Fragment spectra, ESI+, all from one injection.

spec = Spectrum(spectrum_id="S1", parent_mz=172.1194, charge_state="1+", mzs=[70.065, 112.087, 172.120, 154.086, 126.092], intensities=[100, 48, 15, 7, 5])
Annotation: C6H14N5O+; most likely C6H13N5O as [M+H]+. No structure assigned. Retention 21 s.
Peak formulas, by exact mass: 70.065 C4H8N+; 112.087 C5H10N3+ (CH4N2O lost); 172.120 C6H14N5O+ (precursor)

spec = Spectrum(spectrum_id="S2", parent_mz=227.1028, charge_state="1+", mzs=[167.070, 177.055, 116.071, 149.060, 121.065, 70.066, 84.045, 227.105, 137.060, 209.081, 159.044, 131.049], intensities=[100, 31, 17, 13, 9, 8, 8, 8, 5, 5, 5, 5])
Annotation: [M+H]+ of C10H14N2O4; a weak lead is PyroGlu-Pro, O=C1CCC(C(=O)N2CCCC2C(=O)O)N1 or something close to it. Class: Carboxylic acids and derivatives. Retention 22 s.
Peak formulas, by exact mass: 70.066 C4H8N+; 84.045 C4H6NO+; 116.071 C5H10NO2+; 121.065 C8H9O+; 131.049 C9H7O+ (CH8N2O3 lost); 137.060 C8H9O2+ (C2H6N2O2 lost); 149.060 C9H9O2+ (CH6N2O2 lost); 167.070 C9H11O3+ (CH4N2O lost); 227.105 C10H15N2O4+ (precursor)

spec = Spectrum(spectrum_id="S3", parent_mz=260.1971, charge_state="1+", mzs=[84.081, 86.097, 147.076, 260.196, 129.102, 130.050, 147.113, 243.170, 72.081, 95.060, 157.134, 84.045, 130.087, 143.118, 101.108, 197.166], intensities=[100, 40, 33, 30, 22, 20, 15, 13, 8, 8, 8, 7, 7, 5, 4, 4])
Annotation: Likely H-Lys-Leu-OH, CC(C)CC(NC(=O)C(N)CCCCN)C(=O)O or a close isomer (C12H25N3O3, [M+H]+). Class: Carboxylic acids and derivatives. Retention 22 s.
Chance of each structure for C12H25N3O3 [M+H]+: Lysyl-Isoleucine, CCC(C)C(NC(=O)C(N)CCCCN)C(=O)O (9%); isoleucyl-lysine, CCC(C)C(N)C(=O)NC(CCCCN)C(=O)O (5%); H-Lys-Leu-OH, CC(C)CC(NC(=O)C(N)CCCCN)C(=O)O (5%); 6-amino-2-(2-aminohexanoylamino)hexanoic acid, CCCCC(N)C(=O)NC(CCCCN)C(=O)O (3%); none of these (78%)
Peak formulas, by exact mass: 72.081 C4H10N+; 84.045 C4H6NO+; 84.081 C5H10N+; 86.097 C5H12N+; 95.060 C5H7N2+; 101.108 C5H13N2+; 129.102 C6H13N2O+; 130.050 C5H8NO3+; 130.087 C6H12NO2+; 143.118 C7H15N2O+; 147.076 C5H11N2O3+; 147.113 C6H15N2O2+; 157.134 C8H17N2O+; 197.166 C11H21N2O+ (CH5NO2 lost); 243.170 C12H23N2O3+ (NH3 lost); 260.196 C12H26N3O3+ (precursor)

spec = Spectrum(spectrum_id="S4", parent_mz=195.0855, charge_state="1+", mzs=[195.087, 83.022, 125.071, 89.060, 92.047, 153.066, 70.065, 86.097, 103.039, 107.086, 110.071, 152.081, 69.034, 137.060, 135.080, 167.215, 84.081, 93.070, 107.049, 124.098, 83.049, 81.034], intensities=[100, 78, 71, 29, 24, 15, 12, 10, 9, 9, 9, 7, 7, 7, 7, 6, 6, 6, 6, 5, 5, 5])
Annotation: By mass alone: 125.071 C6H9N2O+, 110.071 C5H8N3+, 107.086 C8H11+, 107.049 C7H7O+, 103.039 C4H7O3+, 93.070 C7H9+, 89.060 C4H9O2+, 83.049 C5H7O+, 81.034 C5H5O+, 70.065 C4H8N+. Often a marker: 89.060 (polyethylene glycol unit); isomers are possible. Retention 22 s.

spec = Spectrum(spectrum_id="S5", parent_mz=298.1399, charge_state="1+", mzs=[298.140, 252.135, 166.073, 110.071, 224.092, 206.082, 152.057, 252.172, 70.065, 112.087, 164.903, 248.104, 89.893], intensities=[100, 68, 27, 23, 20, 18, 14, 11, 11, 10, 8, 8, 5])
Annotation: Tentative composition C13H20N3O5+. Retention 23 s.
Chance of each structure for C13H19N3O5 [M+H]+: O=C(O)CCCCCC(=O)NC(Cc1cnc[nH]1)C(=O)O (in silico) (16%); none of these (84%)
Peak formulas, by exact mass: 70.065 C4H8N+; 110.071 C5H8N3+; 112.087 C5H10N3+; 166.073 C8H10N2O2+•; 206.082 C11H12NO3+ (C2H8N2O2 lost); 224.092 C11H14NO4+ (C2H6N2O lost); 252.135 C12H18N3O3+ (CH2O2 lost); 298.140 C13H20N3O5+ (precursor)

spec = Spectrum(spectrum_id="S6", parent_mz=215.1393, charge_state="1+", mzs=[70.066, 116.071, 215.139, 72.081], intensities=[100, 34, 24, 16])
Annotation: C10H19N2O3+; most likely C10H18N2O3 as [M+H]+. No structure assigned. Class: Carboxylic acids and derivatives. Retention 23 s.
Chance of each structure for C10H18N2O3 [M+H]+: H-Pro-Val-OH, CC(C)C(NC(=O)C1CCCN1)C(=O)O (11%); none of these (89%)
Peak formulas, by exact mass: 70.066 C4H8N+; 72.081 C4H10N+; 116.071 C5H10NO2+ (C5H9NO lost); 215.139 C10H19N2O3+ (precursor)

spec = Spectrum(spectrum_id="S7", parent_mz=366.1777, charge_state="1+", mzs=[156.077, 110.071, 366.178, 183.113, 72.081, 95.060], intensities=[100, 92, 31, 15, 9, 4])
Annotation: [M+H-H2O]+ of C16H25N5O6; a weak lead is CC(C)C(NC(=O)C(N)CCC(=O)O)C(=O)NC(Cc1cnc[nH]1)C(=O)O or something close to it. Retention 24 s.
Chance of each structure: CC(C)C(NC(=O)C(N)CCC(=O)O)C(=O)NC(Cc1cnc[nH]1)C(=O)O as [M+H-H2O]+ (41%); CC(C)C(NC(=O)C1CCC(=O)N1)C(=O)NC(Cc1cnc[nH]1)C(=O)O as [M+H]+ (in silico) (6%); none of these (53%)
Peak formulas, by exact mass: 72.081 C4H10N+; 95.060 C5H7N2+; 110.071 C5H8N3+; 156.077 C6H10N3O2+; 183.113 C9H15N2O2+; 366.178 C16H24N5O5+ (precursor)

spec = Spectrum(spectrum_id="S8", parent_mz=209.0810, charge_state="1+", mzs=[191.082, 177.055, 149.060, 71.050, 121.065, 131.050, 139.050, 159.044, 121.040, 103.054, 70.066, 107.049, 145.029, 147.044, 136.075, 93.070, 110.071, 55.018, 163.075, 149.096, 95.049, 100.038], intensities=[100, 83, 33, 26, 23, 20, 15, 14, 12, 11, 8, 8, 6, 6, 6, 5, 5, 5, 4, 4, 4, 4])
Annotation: Composition C11H13O4+; not identified further. Retention 24 s.
Peak formulas, by exact mass: 55.018 C3H3O+; 71.050 C4H7O+; 93.070 C7H9+; 95.049 C6H7O+; 103.054 C8H7+; 107.049 C7H7O+; 121.065 C8H9O+ (C3H4O3 lost); 131.050 C9H7O+ (C2H6O3 lost); 145.029 C9H5O2+ (C2H8O2 lost); 147.044 C9H7O2+ (C2H6O2 lost); 149.060 C9H9O2+ (C2H4O2 lost); 159.044 C10H7O2+ (CH6O2 lost); 163.075 C10H11O2+ (CH2O2 lost); 177.055 C10H9O3+ (CH4O lost)

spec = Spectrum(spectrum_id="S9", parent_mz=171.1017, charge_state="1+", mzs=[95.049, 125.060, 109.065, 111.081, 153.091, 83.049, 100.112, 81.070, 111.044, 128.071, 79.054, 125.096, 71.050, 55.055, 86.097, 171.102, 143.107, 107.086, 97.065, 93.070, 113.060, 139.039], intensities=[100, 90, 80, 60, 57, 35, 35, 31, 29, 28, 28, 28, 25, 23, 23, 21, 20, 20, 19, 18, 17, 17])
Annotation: Losses from the precursor: H2O to 153.091, CH2O2 to 125.096, C2H6O to 125.060, C2H4O2 to 111.081. By mass alone: 153.091 C9H13O2+, 143.107 C8H15O2+, 128.071 C6H10NO2+, 125.096 C8H13O+, 125.060 C7H9O2+, 113.060 C6H9O2+, 111.081 C7H11O+, 111.044 C6H7O2+, 109.065 C7H9O+, 107.086 C8H11+, 97.065 C6H9O+, 95.049 C6H7O+, 93.070 C7H9+, 83.049 C5H7O+, 81.070 C6H9+, 79.054 C6H7+, 71.050 C4H7O+. Retention 25 s.

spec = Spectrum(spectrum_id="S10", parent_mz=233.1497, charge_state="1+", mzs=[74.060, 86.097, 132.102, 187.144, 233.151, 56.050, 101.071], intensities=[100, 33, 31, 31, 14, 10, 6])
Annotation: C10H21N2O4+; most likely C10H20N2O4 as [M+H]+. No structure assigned. Class: Carboxylic acids and derivatives. Retention 28 s.
Chance of each structure for C10H20N2O4 [M+H]+: Threonylleucine, CC(C)CC(NC(=O)C(N)C(C)O)C(=O)O (30%); Thr-Ile, CCC(C)C(NC(=O)C(N)C(C)O)C(=O)O (10%); none of these (60%)
Peak formulas, by exact mass: 56.050 C3H6N+; 74.060 C3H8NO+; 86.097 C5H12N+; 101.071 C4H9N2O+; 132.102 C6H14NO2+; 187.144 C9H19N2O2+ (CH2O2 lost); 233.151 C10H21N2O4+ (precursor)

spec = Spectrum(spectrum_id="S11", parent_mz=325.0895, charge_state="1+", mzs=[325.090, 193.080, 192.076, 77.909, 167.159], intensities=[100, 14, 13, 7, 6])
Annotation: Composition C13H18NaO8+; not identified further. This ion alone may not settle the call. Retention 28 s.

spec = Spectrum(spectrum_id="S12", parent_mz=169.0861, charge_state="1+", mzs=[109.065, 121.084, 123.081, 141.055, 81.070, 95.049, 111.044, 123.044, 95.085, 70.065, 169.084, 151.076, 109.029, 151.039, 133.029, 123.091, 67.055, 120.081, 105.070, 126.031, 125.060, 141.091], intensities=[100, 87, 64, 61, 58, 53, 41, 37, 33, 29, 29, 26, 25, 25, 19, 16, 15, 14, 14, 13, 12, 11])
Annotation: Losses from the precursor: C2H4 to 141.055, CH2O2 to 123.081, C2H6O to 123.044, C2H4O2 to 109.065. By mass alone: 151.076 C9H11O2+, 141.091 C8H13O2+, 141.055 C7H9O3+, 125.060 C7H9O2+, 123.081 C8H11O+, 123.044 C7H7O2+, 120.081 C8H10N+, 111.044 C6H7O2+, 109.065 C7H9O+, 109.029 C6H5O2+, 105.070 C8H9+, 95.085 C7H11+, 95.049 C6H7O+, 81.070 C6H9+, 67.055 C5H7+. Retention 29 s.

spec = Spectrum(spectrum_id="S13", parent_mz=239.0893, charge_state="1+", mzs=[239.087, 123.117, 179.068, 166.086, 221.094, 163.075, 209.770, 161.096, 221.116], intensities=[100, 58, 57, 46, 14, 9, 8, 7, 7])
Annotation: Losses from the precursor: C2H4O2 to 179.068. Retention 31 s.

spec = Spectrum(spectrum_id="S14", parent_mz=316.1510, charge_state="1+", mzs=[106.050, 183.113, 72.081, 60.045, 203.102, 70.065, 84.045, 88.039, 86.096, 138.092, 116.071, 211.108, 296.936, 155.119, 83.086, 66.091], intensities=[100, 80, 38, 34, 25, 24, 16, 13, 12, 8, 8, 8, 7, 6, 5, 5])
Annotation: C13H22N3O6+; most likely C13H21N3O6 as [M+H]+. No structure assigned. Class: Polypeptides. Retention 31 s.
Chance of each structure: Glu-Val-Ser, CC(C)C(NC(=O)C(N)CCC(=O)O)C(=O)NC(CO)C(=O)O as [M+H-H2O]+ (17%); CC(C)C(NC(=O)C1CCC(=O)N1)C(=O)NC(CO)C(=O)O as [M+H]+ (in silico) (5%); none of these (78%)
Peak formulas, by exact mass: 60.045 C2H6NO+; 70.065 C4H8N+; 72.081 C4H10N+; 83.086 C6H11+; 84.045 C4H6NO+; 86.096 C5H12N+; 88.039 C3H6NO2+; 106.050 C3H8NO3+; 116.071 C5H10NO2+; 138.092 C8H12NO+; 183.113 C9H15N2O2+; 203.102 C8H15N2O4+; 211.108 C10H15N2O3+

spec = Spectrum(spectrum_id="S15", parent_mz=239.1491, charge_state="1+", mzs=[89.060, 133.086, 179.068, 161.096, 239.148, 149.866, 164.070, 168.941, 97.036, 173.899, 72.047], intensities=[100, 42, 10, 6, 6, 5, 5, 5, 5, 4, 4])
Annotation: Tentatively pentaethylene glycol, OCCOCCOCCOCCOCCO (C10H22O6, [M+H]+). Retention 37 s.
Chance of each structure for C10H22O6 [M+H]+: pentaethylene glycol, OCCOCCOCCOCCOCCO (51%); none of these (49%)
Peak formulas, by exact mass: 89.060 C4H9O2+; 133.086 C6H13O3+; 239.148 C10H23O6+ (precursor)

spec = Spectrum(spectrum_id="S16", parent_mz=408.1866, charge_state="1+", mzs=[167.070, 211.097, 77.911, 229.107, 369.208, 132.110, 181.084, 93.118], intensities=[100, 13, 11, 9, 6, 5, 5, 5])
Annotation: [M+NH4]+ of C17H26O10; a weak lead is COc1cc(CC(O)CO)cc(OC)c1OC1OC(CO)C(O)C(O)C1O or something close to it. Retention 41 s.
Chance of each structure for C17H26O10 [M+NH4]+: COc1cc(CC(O)CO)cc(OC)c1OC1OC(CO)C(O)C(O)C1O (51%); Todatriol glucoside, COc1cc(CC(O)COC2OC(CO)C(O)C(O)C2O)cc(O)c1OC (10%); COc1cc(CC(O)COC2OC(CO)C(O)C(O)C2O)cc(OC)c1O (6%); none of these (33%)
Peak formulas, by exact mass: 167.070 C9H11O3+; 211.097 C11H15O4+; 229.107 C11H17O5+

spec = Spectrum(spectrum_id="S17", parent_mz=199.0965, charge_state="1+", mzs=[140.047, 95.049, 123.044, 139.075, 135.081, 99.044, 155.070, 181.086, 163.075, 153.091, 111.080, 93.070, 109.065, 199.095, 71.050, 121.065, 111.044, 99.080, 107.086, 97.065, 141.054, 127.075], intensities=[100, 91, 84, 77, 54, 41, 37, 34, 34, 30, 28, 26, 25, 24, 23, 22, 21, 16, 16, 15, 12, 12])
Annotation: C10H15O4+; most likely C10H14O4 as [M+H]+. No structure assigned. This scan alone may not settle the call. Retention 42 s.
Peak formulas, by exact mass: 71.050 C4H7O+; 93.070 C7H9+; 95.049 C6H7O+; 97.065 C6H9O+; 99.044 C5H7O2+; 99.080 C6H11O+; 107.086 C8H11+ (C2H4O4 lost); 109.065 C7H9O+ (C3H6O3 lost); 111.044 C6H7O2+ (C4H8O2 lost); 111.080 C7H11O+ (C3H4O3 lost); 121.065 C8H9O+ (C2H6O3 lost); 123.044 C7H7O2+ (C3H8O2 lost); 127.075 C7H11O2+ (C3H4O2 lost); 135.081 C9H11O+ (CH2O2 + H2O lost); 139.075 C8H11O2+ (C2H4O2 lost); 140.047 C7H8O3+•; 141.054 C7H9O3+ (C3H6O lost); 153.091 C9H13O2+ (CH2O2 lost); 155.070 C8H11O3+ (C2H4O lost); 163.075 C10H11O2+ (2 H2O lost); 181.086 C10H13O3+ (H2O lost); 199.095 C10H15O4+ (precursor)

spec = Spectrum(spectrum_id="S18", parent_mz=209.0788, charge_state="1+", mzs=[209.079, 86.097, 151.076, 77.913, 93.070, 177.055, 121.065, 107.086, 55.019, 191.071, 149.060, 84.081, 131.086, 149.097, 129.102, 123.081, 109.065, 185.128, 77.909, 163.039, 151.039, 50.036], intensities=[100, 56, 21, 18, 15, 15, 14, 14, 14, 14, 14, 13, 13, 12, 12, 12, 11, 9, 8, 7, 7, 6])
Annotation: By mass alone: 129.102 C6H13N2O+, 123.081 C8H11O+, 109.065 C7H9O+, 107.086 C8H11+, 93.070 C7H9+. Retention 45 s.

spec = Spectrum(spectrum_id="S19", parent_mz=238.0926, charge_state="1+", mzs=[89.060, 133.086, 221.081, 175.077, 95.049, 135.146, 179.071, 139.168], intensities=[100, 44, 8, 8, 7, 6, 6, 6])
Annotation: Tentative composition C8H16NO7+. This ion alone may not settle the call. Retention 46 s.
Peak formulas, by exact mass: 89.060 C4H9O2+; 95.049 C6H7O+; 133.086 C6H13O3+

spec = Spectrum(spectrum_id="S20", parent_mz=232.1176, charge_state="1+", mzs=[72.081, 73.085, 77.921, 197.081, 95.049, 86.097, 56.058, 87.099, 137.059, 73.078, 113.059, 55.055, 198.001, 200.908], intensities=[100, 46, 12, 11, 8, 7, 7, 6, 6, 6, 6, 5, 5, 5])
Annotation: C10H18NO5+; most likely C10H17NO5 as [M+H]+. No structure assigned. Class: Carboxylic acids and derivatives. Retention 53 s.
Peak formulas, by exact mass: 55.055 C4H7+; 72.081 C4H10N+; 86.097 C5H12N+; 95.049 C6H7O+; 113.059 C6H9O2+; 137.059 C8H9O2+ (C2H9NO3 lost); 197.081 C10H13O4+ (H2O + NH3 lost)

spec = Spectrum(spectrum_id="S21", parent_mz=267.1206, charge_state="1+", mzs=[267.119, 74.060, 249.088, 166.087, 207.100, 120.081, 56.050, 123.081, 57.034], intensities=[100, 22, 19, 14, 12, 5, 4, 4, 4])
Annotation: Losses from the precursor: C2H4O2 to 207.100. By mass alone: 123.081 C8H11O+, 120.081 C8H10N+, 74.060 C3H8NO+, 57.034 C3H5O+. Often a marker: 120.081 (phenylalanine immonium); isomers are possible. Retention 55 s.

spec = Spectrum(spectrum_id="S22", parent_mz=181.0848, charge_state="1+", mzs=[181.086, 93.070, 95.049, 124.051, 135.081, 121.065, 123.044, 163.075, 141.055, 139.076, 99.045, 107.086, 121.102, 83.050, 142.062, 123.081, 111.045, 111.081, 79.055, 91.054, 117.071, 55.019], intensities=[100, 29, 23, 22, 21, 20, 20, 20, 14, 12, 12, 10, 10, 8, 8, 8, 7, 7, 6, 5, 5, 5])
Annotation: Tentative composition C10H13O3+. Retention 58 s.
Peak formulas, by exact mass: 55.019 C3H3O+; 79.055 C6H7+; 83.050 C5H7O+ (C5H6O2 lost); 91.054 C7H7+ (C3H6O3 lost); 93.070 C7H9+ (C3H4O3 lost); 95.049 C6H7O+ (C4H6O2 lost); 99.045 C5H7O2+ (C5H6O lost); 107.086 C8H11+ (C2H2O3 lost); 111.045 C6H7O2+ (C4H6O lost); 111.081 C7H11O+ (C3H2O2 lost); 117.071 C9H9+ (CH2O2 + H2O lost); 121.065 C8H9O+ (C2H4O2 lost); 123.044 C7H7O2+ (C3H6O lost); 123.081 C8H11O+ (C2H2O2 lost); 135.081 C9H11O+ (CH2O2 lost); 139.076 C8H11O2+ (C2H2O lost); 141.055 C7H9O3+ (C3H4 lost); 163.075 C10H11O2+ (H2O lost); 181.086 C10H13O3+ (precursor)

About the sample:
Species: Homo sapiens
Acquired on: Q Exactive
Material: skin swab
Study: Pharm vs Control Skin study
